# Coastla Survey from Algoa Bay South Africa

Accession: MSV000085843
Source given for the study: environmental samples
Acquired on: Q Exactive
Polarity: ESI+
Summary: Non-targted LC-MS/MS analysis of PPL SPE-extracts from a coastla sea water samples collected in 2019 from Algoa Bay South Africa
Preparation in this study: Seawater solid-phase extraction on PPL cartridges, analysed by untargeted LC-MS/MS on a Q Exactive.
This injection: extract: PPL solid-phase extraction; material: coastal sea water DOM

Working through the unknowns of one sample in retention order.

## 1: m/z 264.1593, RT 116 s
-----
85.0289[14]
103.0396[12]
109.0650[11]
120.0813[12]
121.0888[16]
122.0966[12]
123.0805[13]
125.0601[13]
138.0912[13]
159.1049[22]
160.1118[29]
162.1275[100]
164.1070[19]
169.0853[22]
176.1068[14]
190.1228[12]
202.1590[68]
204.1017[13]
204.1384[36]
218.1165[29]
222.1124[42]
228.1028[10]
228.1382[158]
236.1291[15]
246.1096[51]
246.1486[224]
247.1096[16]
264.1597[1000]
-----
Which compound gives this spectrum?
Likely formula C15H21NO3 ([M+H]+, ion C15H22NO3+).
Assigned peaks: m/z 264.1597 C15H22NO3+ precursor; m/z 246.1486 C15H20NO2+ (H2O lost); m/z 236.1291 C13H18NO3+ (C2H4 lost); m/z 228.1382 C15H18NO+ (2 H2O lost); m/z 222.1124 C12H16NO3+ (C3H6 lost); m/z 204.1384 C13H18NO+ (C2H4O2 lost); m/z 204.1017 C12H14NO2+ (C3H8O lost); m/z 202.1590 C14H20N+ (CH2O3 lost); m/z 190.1228 C12H16NO+ (C3H6O2 lost); m/z 176.1068 C11H14NO+ (C4H8O2 lost); m/z 164.1070 C10H14NO+; m/z 162.1275 C11H16N+; m/z 160.1118 C11H14N+; m/z 159.1049 C11H13N+•; m/z 138.0912 C8H12NO+; m/z 125.0601 C7H9O2+; m/z 122.0966 C8H12N+; m/z 120.0813 C8H10N+; m/z 109.0650 C7H9O+; m/z 103.0396 C4H7O3+; m/z 85.0289 C4H5O2+

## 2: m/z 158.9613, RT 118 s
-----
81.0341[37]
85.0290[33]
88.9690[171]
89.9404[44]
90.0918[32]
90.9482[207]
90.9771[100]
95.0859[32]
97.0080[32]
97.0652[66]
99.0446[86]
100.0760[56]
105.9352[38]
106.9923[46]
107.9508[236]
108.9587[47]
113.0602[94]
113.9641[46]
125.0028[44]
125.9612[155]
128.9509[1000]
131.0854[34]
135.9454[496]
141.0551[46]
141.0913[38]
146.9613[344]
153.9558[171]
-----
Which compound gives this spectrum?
Reads as inorganic or metal-containing ion.

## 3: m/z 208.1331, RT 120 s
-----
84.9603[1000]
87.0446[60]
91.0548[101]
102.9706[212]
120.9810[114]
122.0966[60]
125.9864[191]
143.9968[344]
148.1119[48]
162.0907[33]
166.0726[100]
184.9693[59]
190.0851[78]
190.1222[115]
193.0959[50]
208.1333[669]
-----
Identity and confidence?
Ion formula C12H18NO2+; adduct and structure open. A better scan would help confirm this.

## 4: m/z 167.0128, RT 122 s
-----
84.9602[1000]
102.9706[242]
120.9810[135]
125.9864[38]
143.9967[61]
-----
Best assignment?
Reads as inorganic or metal-containing ion.

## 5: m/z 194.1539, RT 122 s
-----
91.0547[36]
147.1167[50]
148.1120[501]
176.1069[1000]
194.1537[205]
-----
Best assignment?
Likely formula C12H19NO ([M+H]+, ion C12H20NO+).

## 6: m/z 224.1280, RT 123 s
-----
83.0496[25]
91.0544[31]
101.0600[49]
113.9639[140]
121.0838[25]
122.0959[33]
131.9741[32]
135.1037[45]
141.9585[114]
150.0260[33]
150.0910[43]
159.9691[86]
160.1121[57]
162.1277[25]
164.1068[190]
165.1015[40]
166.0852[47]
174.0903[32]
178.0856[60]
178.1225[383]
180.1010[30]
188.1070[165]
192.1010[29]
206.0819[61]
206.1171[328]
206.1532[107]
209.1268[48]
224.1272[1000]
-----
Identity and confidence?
Tentative composition C12H18NO3+. This ion alone may not settle the call.
Assigned peaks: m/z 224.1272 C12H18NO3+ precursor; m/z 206.1171 C12H16NO2+ (H2O lost); m/z 188.1070 C12H14NO+ (2 H2O lost); m/z 178.1225 C11H16NO+ (CH2O2 lost); m/z 164.1068 C10H14NO+ (C2H4O2 lost); m/z 162.1277 C11H16N+ (CH2O3 lost); m/z 160.1121 C11H14N+ (CH2O2 + H2O lost); m/z 150.0910 C9H12NO+ (C3H6O2 lost); m/z 135.1037 C9H13N+•; m/z 122.0959 C8H12N+; m/z 101.0600 C5H9O2+; m/z 91.0544 C7H7+; m/z 83.0496 C5H7O+

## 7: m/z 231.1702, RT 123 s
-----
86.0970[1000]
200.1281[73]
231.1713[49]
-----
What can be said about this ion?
[M+H]+ of C11H22N2O3; a weak lead is H-Ile-Val-OH, CCC(C)C(N)C(=O)NC(C(=O)O)C(C)C or something close to it.
Assigned peaks: m/z 231.1713 C11H23N2O3+ precursor; m/z 200.1281 C10H18NO3+ (CH5N lost); m/z 86.0970 C5H12N+
Candidates for C11H22N2O3 [M+H]+, with the chance of each: H-Ile-Val-OH, CCC(C)C(N)C(=O)NC(C(=O)O)C(C)C: 0.51; Leucylvaline, CC(C)CC(N)C(=O)NC(C(=O)O)C(C)C: 0.06; none of these: 0.43

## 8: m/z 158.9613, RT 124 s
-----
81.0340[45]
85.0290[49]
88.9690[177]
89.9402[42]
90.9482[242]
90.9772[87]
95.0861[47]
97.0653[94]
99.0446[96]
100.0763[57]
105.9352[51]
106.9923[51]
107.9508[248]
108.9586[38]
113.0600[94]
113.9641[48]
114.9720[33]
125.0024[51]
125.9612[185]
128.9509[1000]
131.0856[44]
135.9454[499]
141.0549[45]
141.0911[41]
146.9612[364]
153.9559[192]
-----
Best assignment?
Reads as inorganic or metal-containing ion.

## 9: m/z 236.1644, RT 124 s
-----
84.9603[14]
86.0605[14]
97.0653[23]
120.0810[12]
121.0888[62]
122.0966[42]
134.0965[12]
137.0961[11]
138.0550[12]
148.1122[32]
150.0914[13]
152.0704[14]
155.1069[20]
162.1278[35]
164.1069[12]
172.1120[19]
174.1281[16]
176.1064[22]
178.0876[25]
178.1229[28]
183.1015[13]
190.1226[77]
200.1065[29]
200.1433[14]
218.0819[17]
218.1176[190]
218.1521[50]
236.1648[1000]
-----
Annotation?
Likely formula C14H21NO2 ([M+H]+, ion C14H22NO2+).
Assigned peaks: m/z 236.1648 C14H22NO2+ precursor; m/z 200.1433 C14H18N+ (2 H2O lost); m/z 190.1226 C12H16NO+ (C2H6O lost); m/z 178.1229 C11H16NO+ (C3H6O lost); m/z 178.0876 C10H12NO2+ (C4H10 lost); m/z 174.1281 C12H16N+ (C2H6O2 lost); m/z 172.1120 C12H14N+ (C2H8O2 lost); m/z 164.1069 C10H14NO+ (C4H8O lost); m/z 162.1278 C11H16N+ (C3H6O2 lost); m/z 155.1069 C9H15O2+ (C5H7N lost); m/z 152.0704 C8H10NO2+ (C6H12 lost); m/z 150.0914 C9H12NO+ (C5H10O lost); m/z 148.1122 C10H14N+ (C4H8O2 lost); m/z 138.0550 C7H8NO2+ (C7H14 lost); m/z 137.0961 C9H13O+ (C5H9NO lost); m/z 134.0965 C9H12N+; m/z 122.0966 C8H12N+; m/z 120.0810 C8H10N+; m/z 97.0653 C6H9O+; m/z 86.0605 C4H8NO+

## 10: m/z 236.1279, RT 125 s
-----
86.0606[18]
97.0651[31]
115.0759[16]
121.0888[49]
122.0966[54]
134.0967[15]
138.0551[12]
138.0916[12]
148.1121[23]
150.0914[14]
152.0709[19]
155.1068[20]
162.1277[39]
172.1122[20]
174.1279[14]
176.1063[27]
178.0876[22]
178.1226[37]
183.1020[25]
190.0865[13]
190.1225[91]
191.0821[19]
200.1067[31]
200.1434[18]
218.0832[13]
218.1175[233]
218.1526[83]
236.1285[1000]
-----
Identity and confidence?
Likely formula C13H17NO3 ([M+H]+, ion C13H18NO3+).
Assigned peaks: m/z 236.1285 C13H18NO3+ precursor; m/z 218.1175 C13H16NO2+ (H2O lost); m/z 200.1067 C13H14NO+ (2 H2O lost); m/z 190.1225 C12H16NO+ (CH2O2 lost); m/z 190.0865 C11H12NO2+ (C2H6O lost); m/z 183.1020 C10H15O3+ (C3H3N lost); m/z 178.1226 C11H16NO+ (C2H2O2 lost); m/z 178.0876 C10H12NO2+ (C3H6O lost); m/z 174.1279 C12H16N+ (CH2O3 lost); m/z 172.1122 C12H14N+ (CH2O2 + H2O lost); m/z 162.1277 C11H16N+ (C2H2O3 lost); m/z 155.1068 C9H15O2+ (C4H3NO lost); m/z 152.0709 C8H10NO2+ (C5H8O lost); m/z 150.0914 C9H12NO+ (C4H6O2 lost); m/z 148.1121 C10H14N+ (C3H4O3 lost); m/z 138.0916 C8H12NO+ (C5H6O2 lost); m/z 138.0551 C7H8NO2+ (C6H10O lost); m/z 134.0967 C9H12N+; m/z 122.0966 C8H12N+; m/z 115.0759 C6H11O2+; m/z 97.0651 C6H9O+; m/z 86.0606 C4H8NO+
Candidates for C13H17NO3 [M+H]+, with the chance of each: CC1=CC2(CCCCN3C(=O)CCC32)OC1=O: 0.04; O=C1C=C2CC(O)C3CC2(O1)C1CCCCN31: 0.03; Virosine B, O=C1C=C2CC3C(O)CC2(O1)C1CCCCN31: 0.03; none of these: 0.90

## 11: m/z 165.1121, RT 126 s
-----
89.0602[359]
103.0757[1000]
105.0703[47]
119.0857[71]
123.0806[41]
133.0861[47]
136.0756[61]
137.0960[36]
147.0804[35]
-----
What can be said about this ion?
[M+H]+ of C7H16O4; a weak lead is Triethylene glycol monomethyl ether, COCCOCCOCCO or something close to it.
Assigned peaks: m/z 133.0861 C6H13O3+ (CH4O lost); m/z 103.0757 C5H11O2+ (C2H6O2 lost); m/z 89.0602 C4H9O2+ (C3H8O2 lost)
Candidates for C7H16O4 [M+H]+, with the chance of each: Triethylene glycol monomethyl ether, COCCOCCOCCO: 0.10; none of these: 0.90

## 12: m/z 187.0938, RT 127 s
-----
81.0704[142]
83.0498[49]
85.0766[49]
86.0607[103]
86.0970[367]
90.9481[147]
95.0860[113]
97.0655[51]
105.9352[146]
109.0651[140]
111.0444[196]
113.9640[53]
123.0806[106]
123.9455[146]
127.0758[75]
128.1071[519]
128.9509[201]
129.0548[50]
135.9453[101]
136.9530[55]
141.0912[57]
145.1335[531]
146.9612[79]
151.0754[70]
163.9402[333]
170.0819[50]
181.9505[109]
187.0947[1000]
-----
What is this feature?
Fragments with one fitting formula: 129.0548 C6H9O3+, 111.0444 C6H7O2+.

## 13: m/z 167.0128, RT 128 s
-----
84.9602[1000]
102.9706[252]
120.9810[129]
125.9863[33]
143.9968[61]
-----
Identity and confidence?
Reads as inorganic or metal-containing ion.

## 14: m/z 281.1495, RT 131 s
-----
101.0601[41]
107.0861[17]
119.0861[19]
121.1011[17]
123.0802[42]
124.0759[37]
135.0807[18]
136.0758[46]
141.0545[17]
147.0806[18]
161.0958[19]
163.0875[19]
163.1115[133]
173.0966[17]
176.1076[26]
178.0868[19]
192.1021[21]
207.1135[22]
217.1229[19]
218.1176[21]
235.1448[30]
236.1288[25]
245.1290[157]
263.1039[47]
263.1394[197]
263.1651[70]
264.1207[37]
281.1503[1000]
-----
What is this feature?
Ion formula C14H21N2O4+; adduct and structure open. A better scan would help confirm this.
Assigned peaks: m/z 281.1503 C14H21N2O4+ precursor; m/z 263.1394 C14H19N2O3+ (H2O lost); m/z 245.1290 C14H17N2O2+ (2 H2O lost); m/z 236.1288 C13H18NO3+ (CH3NO lost); m/z 235.1448 C13H19N2O2+ (CH2O2 lost); m/z 218.1176 C13H16NO2+ (CH5NO2 lost); m/z 207.1135 C11H15N2O2+ (C3H6O2 lost); m/z 192.1021 C11H14NO2+ (C3H7NO2 lost); m/z 178.0868 C10H12NO2+; m/z 176.1076 C11H14NO+; m/z 173.0966 C12H13O+; m/z 163.1115 C11H15O+; m/z 163.0875 C9H11N2O+; m/z 161.0958 C11H13O+; m/z 147.0806 C10H11O+; m/z 141.0545 C7H9O3+; m/z 136.0758 C8H10NO+; m/z 135.0807 C9H11O+; m/z 124.0759 C7H10NO+; m/z 119.0861 C9H11+; m/z 107.0861 C8H11+; m/z 101.0601 C5H9O2+

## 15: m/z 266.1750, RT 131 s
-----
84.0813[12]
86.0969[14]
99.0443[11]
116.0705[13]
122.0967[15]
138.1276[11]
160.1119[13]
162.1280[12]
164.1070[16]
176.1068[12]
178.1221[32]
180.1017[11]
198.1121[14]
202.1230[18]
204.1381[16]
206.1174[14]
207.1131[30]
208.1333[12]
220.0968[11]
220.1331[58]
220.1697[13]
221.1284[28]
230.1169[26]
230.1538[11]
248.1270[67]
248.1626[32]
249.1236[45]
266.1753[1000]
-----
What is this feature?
Likely formula C15H23NO3 ([M+H]+, ion C15H24NO3+).
Assigned peaks: m/z 266.1753 C15H24NO3+ precursor; m/z 230.1538 C15H20NO+ (2 H2O lost); m/z 220.1697 C14H22NO+ (CH2O2 lost); m/z 220.1331 C13H18NO2+ (C2H6O lost); m/z 208.1333 C12H18NO2+ (C3H6O lost); m/z 206.1174 C12H16NO2+ (C3H8O lost); m/z 204.1381 C13H18NO+ (C2H6O2 lost); m/z 202.1230 C13H16NO+ (C2H8O2 lost); m/z 198.1121 C10H16NO3+ (C5H8 lost); m/z 180.1017 C10H14NO2+ (C5H10O lost); m/z 178.1221 C11H16NO+ (C4H8O2 lost); m/z 176.1068 C11H14NO+ (C4H10O2 lost); m/z 164.1070 C10H14NO+; m/z 162.1280 C11H16N+; m/z 160.1119 C11H14N+; m/z 138.1276 C9H16N+; m/z 122.0967 C8H12N+; m/z 116.0705 C5H10NO2+; m/z 99.0443 C5H7O2+; m/z 86.0969 C5H12N+; m/z 84.0813 C5H10N+
Candidates for C15H23NO3 [M+H]+, with the chance of each: Etilefrine pivalate, CCNCC(O)c1cccc(OC(=O)C(C)(C)C)c1: 0.10; none of these: 0.90

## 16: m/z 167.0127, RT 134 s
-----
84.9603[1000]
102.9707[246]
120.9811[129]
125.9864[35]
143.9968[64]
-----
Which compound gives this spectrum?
Reads as inorganic or metal-containing ion.

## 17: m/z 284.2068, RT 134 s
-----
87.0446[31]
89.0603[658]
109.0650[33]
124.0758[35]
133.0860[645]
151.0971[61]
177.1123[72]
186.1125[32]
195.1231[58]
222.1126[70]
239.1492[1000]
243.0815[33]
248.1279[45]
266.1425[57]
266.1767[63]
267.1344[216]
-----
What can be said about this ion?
Likely formula C12H26O6 ([M+NH4]+, ion C12H30NO6+).
Assigned peaks: m/z 239.1492 C10H23O6+ (C2H7N lost); m/z 195.1231 C8H19O5+ (C4H11NO lost); m/z 151.0971 C6H15O4+; m/z 133.0860 C6H13O3+; m/z 89.0603 C4H9O2+
Candidates for C12H26O6 [M+NH4]+, with the chance of each: 3,6,9,12,15-Pentaoxaheptadecan-1-ol, CCOCCOCCOCCOCCOCCO: 0.41; none of these: 0.59

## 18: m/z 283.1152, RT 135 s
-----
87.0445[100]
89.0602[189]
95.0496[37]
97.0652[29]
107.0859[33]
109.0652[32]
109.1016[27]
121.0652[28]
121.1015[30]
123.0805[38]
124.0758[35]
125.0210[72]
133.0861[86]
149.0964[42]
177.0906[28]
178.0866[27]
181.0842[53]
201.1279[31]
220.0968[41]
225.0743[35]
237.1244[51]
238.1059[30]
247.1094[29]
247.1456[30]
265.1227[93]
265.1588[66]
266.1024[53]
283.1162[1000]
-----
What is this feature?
Tentative composition C12H20NaO6+.
Assigned peaks: m/z 283.1162 C12H20NaO6+ precursor; m/z 225.0743 C9H14NaO5+ (C3H6O lost); m/z 181.0842 C8H14NaO3+; m/z 177.0906 C11H13O2+; m/z 149.0964 C10H13O+; m/z 133.0861 C6H13O3+; m/z 125.0210 C4H6NaO3+; m/z 121.0652 C8H9O+; m/z 109.1016 C8H13+; m/z 109.0652 C7H9O+; m/z 107.0859 C8H11+; m/z 97.0652 C6H9O+; m/z 95.0496 C6H7O+; m/z 89.0602 C4H9O2+; m/z 87.0445 C4H7O2+
Candidates for C12H20O6 [M+Na]+, with the chance of each: CC1(C)OCC(C2OC3OC(C)(C)OC3C2O)O1: 0.13; CC1(C)OC2C(O)C3OC(C)(C)OC3C(O)C2O1: 0.04; none of these: 0.83

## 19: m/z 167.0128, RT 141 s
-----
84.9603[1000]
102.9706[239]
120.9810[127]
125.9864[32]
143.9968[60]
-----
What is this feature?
Reads as inorganic or metal-containing ion.
